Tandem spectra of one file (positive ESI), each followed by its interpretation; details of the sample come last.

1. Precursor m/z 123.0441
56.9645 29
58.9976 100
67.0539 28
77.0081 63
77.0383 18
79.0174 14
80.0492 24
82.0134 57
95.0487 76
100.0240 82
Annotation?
Ion C7H7O2+, likely [M+H]+ of C7H6O2; structure open. Some main peaks are unassigned, so the spectrum may be mixed. Eluted at 2.4 min.

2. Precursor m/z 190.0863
72.9367 6
90.9472 5
115.9696 11
120.0804 6 C8H10N+ (C3H2O2 lost)
125.9161 4
138.9857 6
147.0677 5
162.0915 8 C10H12NO+ (CO lost)
175.0628 74 C10H9NO2+•
190.0861 100 C11H12NO2+ (precursor)
Best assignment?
Ion C11H12NO2+, likely [M+H]+ of C11H11NO2; structure open. (p = 0.89). Eluted at 2.7 min.

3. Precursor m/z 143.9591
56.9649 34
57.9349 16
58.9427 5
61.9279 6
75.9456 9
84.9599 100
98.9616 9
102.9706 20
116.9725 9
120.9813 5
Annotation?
Reads as inorganic or metal-containing ion. (p = 0.80). Eluted at 2.9 min.

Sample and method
Organism: Piper nigrum
Preparation in this study: Plant extracts analysed by untargeted LC-MS/MS on an Orbitrap ID-X; injection volume 1 uL for samples, 10 uL for blanks.
Study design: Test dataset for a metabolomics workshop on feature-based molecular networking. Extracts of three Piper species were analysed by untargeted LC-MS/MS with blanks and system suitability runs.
Sample: method: Orbitrap ID-X, LC-MS/MS
Data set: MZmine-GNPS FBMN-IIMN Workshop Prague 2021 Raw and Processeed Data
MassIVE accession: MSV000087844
